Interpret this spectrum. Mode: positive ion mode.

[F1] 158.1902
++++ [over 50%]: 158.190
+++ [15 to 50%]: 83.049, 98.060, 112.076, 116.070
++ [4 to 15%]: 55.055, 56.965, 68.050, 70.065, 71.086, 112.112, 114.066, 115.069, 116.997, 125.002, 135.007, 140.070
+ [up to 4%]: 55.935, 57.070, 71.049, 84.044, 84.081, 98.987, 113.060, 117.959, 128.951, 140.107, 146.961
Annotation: The ion is C10H24N+. A better scan would help confirm this. tR 10.1 min.

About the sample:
Mass spectrometer: Q Exactive
This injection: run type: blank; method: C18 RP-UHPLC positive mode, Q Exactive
Study: SEED Grants - - Urine
Tags: GNPS, Urine, SEED Grants, Metabolomics
